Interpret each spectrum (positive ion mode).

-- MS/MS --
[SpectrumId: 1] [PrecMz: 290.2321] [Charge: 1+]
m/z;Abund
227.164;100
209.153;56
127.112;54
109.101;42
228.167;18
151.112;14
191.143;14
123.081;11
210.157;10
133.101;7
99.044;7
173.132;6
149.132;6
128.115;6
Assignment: Likely formula C15H28O4 ([M+NH4]+, ion C15H32NO4+). (p = 0.86). Eluted at 154 s.
Peaks: 99.044: C5H7O2+ loss of C10H25NO2; 109.101: C8H13+ loss of C7H19NO4; 127.112: C8H15O+ loss of C7H17NO3; 133.101: C10H13+ loss of C5H19NO4; 149.132: C11H17+ loss of C4H15NO4; 151.112: C10H15O+ loss of C5H17NO3; 173.132: C13H17+ loss of C2H15NO4; 191.143: C13H19O+ loss of C2H13NO3; 209.153: C13H21O2+ loss of C2H11NO2; 227.164: C13H23O3+ loss of C2H9NO

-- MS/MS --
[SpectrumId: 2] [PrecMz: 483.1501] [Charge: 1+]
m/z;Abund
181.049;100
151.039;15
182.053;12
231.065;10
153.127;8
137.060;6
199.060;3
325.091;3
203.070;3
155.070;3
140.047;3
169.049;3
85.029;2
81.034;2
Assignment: [M+H]+ of C22H26O12; a weak lead is 4-Hydroxy-2-methoxyphenol 1-O-(6-O-syringoyl)glucoside, COc1cc(O)ccc1OC1OC(COC(=O)c2cc(OC)c(O)c(OC)c2)C(O)C(O)C1O or something close to it. (p = 0.51). Eluted at 153 s.
Ranked candidates for C22H26O12 [M+H]+: 13% COc1cc(OC2OC(COC(=O)c3cc(OC)c(O)c(OC)c3)C(O)C(O)C2O)ccc1O; 7% 4-Hydroxy-2-methoxyphenol 1-O-(6-O-syringoyl)glucoside, COc1cc(O)ccc1OC1OC(COC(=O)c2cc(OC)c(O)c(OC)c2)C(O)C(O)C1O; 80% not listed
Peaks: 137.060: C8H9O2+; 151.039: C8H7O3+; 153.127: C10H17O+; 181.049: C9H9O4+; 231.065: C13H11O4+

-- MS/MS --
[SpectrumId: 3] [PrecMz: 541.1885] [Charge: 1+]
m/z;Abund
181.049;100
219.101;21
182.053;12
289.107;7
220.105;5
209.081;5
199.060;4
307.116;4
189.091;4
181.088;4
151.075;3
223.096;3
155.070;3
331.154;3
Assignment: Likely formula C23H34O13 ([M+Na]+, ion C23H34NaO13+). This scan alone may not settle the call. (p = 0.84). Eluted at 148 s.
Peaks: 181.049: C9H9O4+; 199.060: C9H11O5+; 209.081: C11H13O4+; 219.101: C13H15O3+; 289.107: C16H17O5+

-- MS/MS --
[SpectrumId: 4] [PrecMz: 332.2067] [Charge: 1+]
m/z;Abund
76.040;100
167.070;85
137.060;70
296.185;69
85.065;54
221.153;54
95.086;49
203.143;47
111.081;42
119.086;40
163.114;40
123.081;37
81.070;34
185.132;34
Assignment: Best ion formula, uncertain: C16H30NO6+. (p = 0.59). Eluted at 147 s.
Peaks: 76.040: C2H6NO2+; 81.070: C6H9+; 85.065: C5H9O+; 95.086: C7H11+; 111.081: C7H11O+; 119.086: C9H11+; 137.060: C8H9O2+ loss of C8H21NO4; 167.070: C9H11O3+ loss of C7H19NO3; 185.132: C14H17+ loss of C2H13NO6; 203.143: C14H19O+ loss of C2H11NO5; 221.153: C14H21O2+ loss of C2H9NO4; 296.185: C16H26NO4+ loss of 2 H2O

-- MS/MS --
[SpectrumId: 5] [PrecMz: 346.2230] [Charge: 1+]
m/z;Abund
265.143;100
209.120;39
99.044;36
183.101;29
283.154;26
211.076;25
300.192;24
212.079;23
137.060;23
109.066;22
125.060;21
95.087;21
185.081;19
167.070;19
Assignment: Best ion formula, uncertain: C17H32NO6+. This scan alone may not settle the call. (p = 0.60). Eluted at 148 s.
Peaks: 99.044: C5H7O2+; 125.060: C7H9O2+; 137.060: C8H9O2+; 167.070: C9H11O3+ loss of C8H21NO3; 183.101: C10H15O3+ loss of C7H17NO3; 185.081: C9H13O4+ loss of C8H19NO2; 265.143: C15H21O4+ loss of C2H11NO2; 283.154: C15H23O5+ loss of C2H9NO

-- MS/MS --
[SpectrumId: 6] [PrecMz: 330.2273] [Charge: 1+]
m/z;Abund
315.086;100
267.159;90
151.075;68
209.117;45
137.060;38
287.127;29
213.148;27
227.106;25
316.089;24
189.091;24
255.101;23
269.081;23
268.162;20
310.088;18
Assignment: Likely formula C17H28O5 ([M+NH4]+, ion C17H32NO5+). Eluted at 164 s.

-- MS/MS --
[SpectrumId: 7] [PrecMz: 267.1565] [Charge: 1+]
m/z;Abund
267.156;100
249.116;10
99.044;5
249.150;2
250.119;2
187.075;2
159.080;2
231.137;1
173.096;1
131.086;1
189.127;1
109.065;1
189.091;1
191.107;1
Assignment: The ion is C13H24NaO4+. Another ion of the same compound would help confirm this. Eluted at 152 s.

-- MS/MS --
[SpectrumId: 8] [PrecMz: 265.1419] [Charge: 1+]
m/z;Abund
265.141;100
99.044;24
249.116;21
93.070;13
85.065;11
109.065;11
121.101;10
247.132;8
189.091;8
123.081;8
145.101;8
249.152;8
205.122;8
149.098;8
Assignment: Mass differences fit H2O to 247.132. By mass alone: 145.101 C11H13+, 121.101 C9H13+, 109.065 C7H9O+, 99.044 C5H7O2+, 93.070 C7H9+, 85.065 C5H9O+. Formula: undetermined. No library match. Eluted at 147 s.

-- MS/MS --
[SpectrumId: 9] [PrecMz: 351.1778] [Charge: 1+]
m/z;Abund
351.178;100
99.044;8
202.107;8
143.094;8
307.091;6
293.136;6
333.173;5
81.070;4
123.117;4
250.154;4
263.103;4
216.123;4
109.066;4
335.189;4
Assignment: By mass alone: 123.117 C9H15+, 99.044 C5H7O2+, 81.070 C6H9+. Formula: undetermined. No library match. Eluted at 148 s.

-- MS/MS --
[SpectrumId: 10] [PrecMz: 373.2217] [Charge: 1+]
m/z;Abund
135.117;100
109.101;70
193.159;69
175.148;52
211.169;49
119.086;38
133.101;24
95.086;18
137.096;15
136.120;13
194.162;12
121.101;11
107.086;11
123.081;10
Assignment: Likely formula C19H32O7 ([M+H]+, ion C19H33O7+). (p = 0.98). Eluted at 157 s.
Ranked candidates for C19H32O7 [M+H]+: 12% CC1=CC(=O)CC(C)(C)C1CCC(C)OC1OC(CO)C(O)C(O)C1O; 88% not listed
Peaks: 95.086: C7H11+; 107.086: C8H11+; 109.101: C8H13+; 119.086: C9H11+; 121.101: C9H13+; 133.101: C10H13+; 135.117: C10H15+; 137.096: C9H13O+; 175.148: C13H19+ loss of C6H14O7; 193.159: C13H21O+ loss of C6H12O6; 211.169: C13H23O2+ loss of C6H10O5

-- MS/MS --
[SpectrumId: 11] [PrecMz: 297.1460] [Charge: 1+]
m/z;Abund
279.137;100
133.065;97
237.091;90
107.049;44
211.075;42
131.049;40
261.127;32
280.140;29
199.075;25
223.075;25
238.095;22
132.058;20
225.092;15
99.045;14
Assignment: By mass alone: 107.049 C7H7O+, 99.045 C5H7O2+. Formula: undetermined. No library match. Eluted at 153 s.

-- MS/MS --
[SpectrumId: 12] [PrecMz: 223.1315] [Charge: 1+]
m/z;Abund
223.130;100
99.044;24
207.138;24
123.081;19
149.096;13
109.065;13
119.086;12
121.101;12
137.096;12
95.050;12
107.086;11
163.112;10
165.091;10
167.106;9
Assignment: Mass differences fit C2H4O2 to 163.112. By mass alone: 163.112 C11H15O+, 149.096 C10H13O+, 137.096 C9H13O+, 121.101 C9H13+, 119.086 C9H11+, 109.065 C7H9O+, 107.086 C8H11+, 99.044 C5H7O2+, 95.050 C6H7O+. Formula: undetermined. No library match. Eluted at 155 s.

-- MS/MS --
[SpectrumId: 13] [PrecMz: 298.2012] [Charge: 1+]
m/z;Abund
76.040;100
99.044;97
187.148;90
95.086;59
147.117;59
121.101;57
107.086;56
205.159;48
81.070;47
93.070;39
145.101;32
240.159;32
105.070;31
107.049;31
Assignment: A weak lead: FA 14:2;O amide of glycine, C16H27NO4, [M+H]+. (p = 0.55). Eluted at 163 s.
Peaks: 76.040: C2H6NO2+; 81.070: C6H9+; 93.070: C7H9+; 95.086: C7H11+; 99.044: C5H7O2+ loss of C11H21NO2; 105.070: C8H9+ loss of C8H19NO4; 107.049: C7H7O+ loss of C9H21NO3; 107.086: C8H11+ loss of C8H17NO4; 121.101: C9H13+ loss of C7H15NO4; 145.101: C11H13+ loss of C5H15NO4; 147.117: C11H15+ loss of C5H13NO4; 187.148: C14H19+ loss of C2H9NO4; 205.159: C14H21O+ loss of C2H7NO3; 240.159: C13H22NO3+ loss of C3H6O

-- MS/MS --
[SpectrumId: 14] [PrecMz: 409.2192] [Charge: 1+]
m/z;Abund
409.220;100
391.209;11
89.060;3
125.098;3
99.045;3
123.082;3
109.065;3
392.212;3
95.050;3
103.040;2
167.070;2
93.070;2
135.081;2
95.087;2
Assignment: Likely formula C20H34O7 ([M+Na]+, ion C20H34NaO7+). Eluted at 166 s.

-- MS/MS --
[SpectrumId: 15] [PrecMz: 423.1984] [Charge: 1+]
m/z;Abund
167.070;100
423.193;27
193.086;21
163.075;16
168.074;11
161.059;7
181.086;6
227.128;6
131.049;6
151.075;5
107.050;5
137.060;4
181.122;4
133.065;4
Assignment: Tentatively 5,5'-Dimethoxysecoisolariciresinol, COc1cc(CC(CO)C(CO)Cc2cc(OC)c(O)c(OC)c2)cc(OC)c1O (C22H30O8, [M+H]+). (p = 0.55). Eluted at 160 s.
Ranked candidates for C22H30O8 [M+H]+: 55% 5,5'-Dimethoxysecoisolariciresinol, COc1cc(CC(CO)C(CO)Cc2cc(OC)c(O)c(OC)c2)cc(OC)c1O; 4% COc1cc(CC(O)C(O)CC(O)CCc2cc(OC)c(O)c(OC)c2)ccc1O; 41% not listed
Peaks: 107.050: C7H7O+; 131.049: C9H7O+; 137.060: C8H9O2+; 151.075: C9H11O2+; 161.059: C10H9O2+; 163.075: C10H11O2+; 167.070: C9H11O3+; 181.086: C10H13O3+; 181.122: C11H17O2+; 193.086: C11H13O3+; 227.128: C12H19O4+ loss of C10H12O4

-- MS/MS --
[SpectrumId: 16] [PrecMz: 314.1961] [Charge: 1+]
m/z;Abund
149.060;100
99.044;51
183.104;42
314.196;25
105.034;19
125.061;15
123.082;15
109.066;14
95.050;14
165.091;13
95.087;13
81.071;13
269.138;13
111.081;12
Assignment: Best ion formula, uncertain: C16H28NO5+. (p = 0.81). Eluted at 166 s.
Peaks: 81.071: C6H9+; 95.050: C6H7O+; 99.044: C5H7O2+; 105.034: C7H5O+; 111.081: C7H11O+; 149.060: C9H9O2+ loss of C7H19NO3; 165.091: C10H13O2+ loss of C6H15NO3; 183.104: C13H13N+•; 269.138: C14H21O5+ loss of C2H7N; 314.196: C16H28NO5+ (precursor)

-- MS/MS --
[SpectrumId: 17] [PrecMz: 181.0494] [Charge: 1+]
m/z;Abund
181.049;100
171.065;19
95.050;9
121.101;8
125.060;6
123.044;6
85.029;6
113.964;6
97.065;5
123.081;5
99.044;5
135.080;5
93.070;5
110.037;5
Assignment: The ion is C9H9O4+. Eluted at 149 s.

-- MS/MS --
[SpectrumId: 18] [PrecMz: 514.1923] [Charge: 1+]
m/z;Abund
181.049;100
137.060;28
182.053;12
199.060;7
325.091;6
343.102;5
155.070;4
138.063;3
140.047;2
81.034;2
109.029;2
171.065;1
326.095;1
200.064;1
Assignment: [M+NH4]+ of C23H28O12; a weak lead is COc1cc(CO)ccc1OC1OC(COC(=O)c2cc(OC)c(O)c(OC)c2)C(O)C(O)C1O or something close to it. (p = 0.58). Eluted at 152 s.
Ranked candidates for C23H28O12 [M+NH4]+: 58% COc1cc(CO)ccc1OC1OC(COC(=O)c2cc(OC)c(O)c(OC)c2)C(O)C(O)C1O; 42% not listed
Peaks: 137.060: C8H9O2+; 181.049: C9H9O4+; 199.060: C9H11O5+; 325.091: C15H17O8+ loss of C8H15NO4; 343.102: C15H19O9+ loss of C8H13NO3

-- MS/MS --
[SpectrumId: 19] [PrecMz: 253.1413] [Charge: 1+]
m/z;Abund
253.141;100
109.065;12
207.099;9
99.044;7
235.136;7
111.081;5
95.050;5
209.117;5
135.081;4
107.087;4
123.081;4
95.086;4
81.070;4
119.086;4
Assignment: Best ion formula, uncertain: C12H22NaO4+. The call may need more than this one scan. (p = 0.70). Eluted at 160 s.
Peaks: 81.070: C6H9+ loss of C6H13NaO4; 95.050: C6H7O+ loss of C6H15NaO3; 95.086: C7H11+ loss of C5H11NaO4; 99.044: C5H7O2+ loss of C7H15NaO2; 109.065: C7H9O+ loss of C5H13NaO3; 111.081: C7H11O+ loss of C5H11NaO3; 119.086: C9H11+ loss of C3H11NaO4; 207.099: C10H16NaO3+ loss of C2H6O; 253.141: C12H22NaO4+ (precursor)

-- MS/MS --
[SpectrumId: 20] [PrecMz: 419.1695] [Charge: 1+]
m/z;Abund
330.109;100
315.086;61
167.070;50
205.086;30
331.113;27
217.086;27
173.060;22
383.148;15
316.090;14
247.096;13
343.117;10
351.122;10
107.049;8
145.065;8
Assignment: [M+H]+ of C22H26O8; probably syringaresinol, COc1cc(C2OCC3C(c4cc(OC)c(O)c(OC)c4)OCC23)cc(OC)c1O or a near isomer. (p = 0.80). Eluted at 161 s.
Ranked candidates for C22H26O8 [M+H]+: 44% syringaresinol, COc1cc(C2OCC3C(c4cc(OC)c(O)c(OC)c4)OCC23)cc(OC)c1O; 56% not listed
Peaks: 107.049: C7H7O+; 145.065: C10H9O+; 167.070: C9H11O3+; 173.060: C11H9O2+; 205.086: C12H13O3+; 217.086: C13H13O3+; 247.096: C14H15O4+ loss of C8H12O4; 315.086: C17H15O6+ loss of C5H12O2; 330.109: C18H18O6+•; 343.117: C19H19O6+ loss of C3H8O2; 351.122: C21H19O5+ loss of CH8O3; 383.148: C22H23O6+ loss of 2 H2O

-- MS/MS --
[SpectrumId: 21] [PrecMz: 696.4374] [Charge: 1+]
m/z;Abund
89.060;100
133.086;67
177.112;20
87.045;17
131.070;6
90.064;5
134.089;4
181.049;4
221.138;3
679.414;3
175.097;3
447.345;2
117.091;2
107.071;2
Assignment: [M+NH4]+ of C30H62O16, probably HO-PEG15-OH, OCCOCCOCCOCCOCCOCCOCCOCCOCCOCCOCCOCCOCCOCCOCCO. (p = 0.89). Eluted at 158 s.
Ranked candidates for C30H62O16 [M+NH4]+: 89% HO-PEG15-OH, OCCOCCOCCOCCOCCOCCOCCOCCOCCOCCOCCOCCOCCOCCOCCO; 11% not listed
Peaks: 87.045: C4H7O2+; 89.060: C4H9O2+ (piece *CCOCCO); 131.070: C6H11O3+; 133.086: C6H13O3+ (piece *CCOCCOCCO); 177.112: C8H17O4+ (piece *CCOCCOCCOCCO)

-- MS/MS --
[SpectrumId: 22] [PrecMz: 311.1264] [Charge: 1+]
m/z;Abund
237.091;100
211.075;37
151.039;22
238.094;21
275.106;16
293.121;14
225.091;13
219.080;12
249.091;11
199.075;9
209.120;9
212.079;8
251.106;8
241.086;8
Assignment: Best ion formula, uncertain: C19H19O4+. This scan alone may not settle the call. (p = 0.51). Eluted at 167 s.
Ranked candidates for C19H18O4 [M+H]+: 8% O=C1CCc2ccc(O)c(c2)-c2cc(ccc2O)CCC2OC12; 3% O=C1C=CCCc2ccc(O)c(c2)-c2cc(ccc2O)CC1O; 89% not listed
Peaks: 151.039: C8H7O3+ loss of C11H12O; 199.075: C13H11O2+ loss of C6H8O2; 211.075: C14H11O2+ loss of C5H8O2; 219.080: C16H11O+ loss of C3H8O3; 225.091: C15H13O2+ loss of C4H6O2; 237.091: C16H13O2+ loss of C3H6O2; 241.086: C15H13O3+ loss of C4H6O; 249.091: C17H13O2+ loss of C2H6O2; 251.106: C17H15O2+ loss of C2H4O2; 275.106: C19H15O2+ loss of 2 H2O

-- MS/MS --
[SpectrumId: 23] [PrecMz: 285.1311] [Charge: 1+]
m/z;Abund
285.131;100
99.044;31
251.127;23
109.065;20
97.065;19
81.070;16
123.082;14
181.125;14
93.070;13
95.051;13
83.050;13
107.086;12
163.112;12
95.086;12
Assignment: Best ion formula, uncertain: C12H22NaO6+. This scan alone may not settle the call. (p = 0.76). Eluted at 156 s.
Peaks: 81.070: C6H9+; 83.050: C5H7O+; 93.070: C7H9+ loss of C5H13NaO6; 95.086: C7H11+ loss of C5H11NaO6; 97.065: C6H9O+ loss of C6H13NaO5; 99.044: C5H7O2+ loss of C7H15NaO4; 107.086: C8H11+ loss of C4H11NaO6; 109.065: C7H9O+ loss of C5H13NaO5; 163.112: C11H15O+ loss of CH7NaO5; 285.131: C12H22NaO6+ (precursor)

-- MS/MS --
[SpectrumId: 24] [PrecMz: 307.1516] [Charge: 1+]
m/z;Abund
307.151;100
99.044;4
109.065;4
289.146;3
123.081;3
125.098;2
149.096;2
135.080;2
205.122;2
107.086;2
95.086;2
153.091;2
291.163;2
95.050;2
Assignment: Likely formula C15H24O5 ([M+Na]+, ion C15H24NaO5+). (p = 0.88). Eluted at 162 s.
Peaks: 95.050: C6H7O+; 95.086: C7H11+; 99.044: C5H7O2+; 107.086: C8H11+; 109.065: C7H9O+ loss of C8H15NaO4; 149.096: C10H13O+ loss of C5H11NaO4; 153.091: C9H13O2+ loss of C6H11NaO3; 205.122: C13H17O2+ loss of C2H7NaO3; 307.151: C15H24NaO5+ (precursor)

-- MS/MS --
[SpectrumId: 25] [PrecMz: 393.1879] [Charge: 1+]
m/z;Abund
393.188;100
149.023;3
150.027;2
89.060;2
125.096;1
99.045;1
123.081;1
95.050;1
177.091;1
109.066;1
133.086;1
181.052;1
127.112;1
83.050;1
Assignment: Best ion formula, uncertain: C19H30NaO7+. This scan alone may not settle the call. (p = 0.79). Eluted at 159 s.
Peaks: 83.050: C5H7O+; 89.060: C4H9O2+; 95.050: C6H7O+; 99.045: C5H7O2+; 127.112: C8H15O+; 133.086: C6H13O3+; 149.023: C8H5O3+; 177.091: C11H13O2+; 393.188: C19H30NaO7+ (precursor)

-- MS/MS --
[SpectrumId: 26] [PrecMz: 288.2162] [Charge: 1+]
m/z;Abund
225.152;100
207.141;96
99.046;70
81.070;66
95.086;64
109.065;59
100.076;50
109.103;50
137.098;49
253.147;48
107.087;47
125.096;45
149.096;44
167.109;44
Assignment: The ion is C15H30NO4+. This scan alone may not settle the call. Much of the strong signal is not assigned to this ion. Eluted at 163 s.

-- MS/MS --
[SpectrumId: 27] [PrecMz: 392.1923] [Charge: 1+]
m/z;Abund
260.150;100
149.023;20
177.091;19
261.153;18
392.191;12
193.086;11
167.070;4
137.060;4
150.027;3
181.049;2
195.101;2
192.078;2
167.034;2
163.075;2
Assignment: Probably not a sample metabolite as such: magnesium adduct ion, MgC16H33N2O5Cl+. (p = 0.54). Eluted at 153 s.

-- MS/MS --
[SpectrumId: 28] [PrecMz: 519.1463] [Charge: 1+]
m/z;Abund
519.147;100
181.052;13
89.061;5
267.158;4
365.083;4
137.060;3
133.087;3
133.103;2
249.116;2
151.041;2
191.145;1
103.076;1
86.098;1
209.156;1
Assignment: The ion is C23H28NaO12+. This scan alone may not settle the call. Eluted at 152 s.

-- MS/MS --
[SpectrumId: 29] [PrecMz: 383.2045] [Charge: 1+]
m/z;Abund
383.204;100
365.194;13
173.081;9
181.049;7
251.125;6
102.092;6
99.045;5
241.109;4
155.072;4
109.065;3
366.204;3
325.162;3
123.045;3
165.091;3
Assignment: Best ion formula, uncertain: C18H32NaO7+. This scan alone may not settle the call. Eluted at 149 s.

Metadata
Listed for the study as a whole: Homo sapiens, environmental samples
Mass spectrometer: Orbitrap (Q-Exactive)
Study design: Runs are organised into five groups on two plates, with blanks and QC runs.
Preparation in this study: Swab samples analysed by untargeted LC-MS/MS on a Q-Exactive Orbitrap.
Sample: material: swab
Accession: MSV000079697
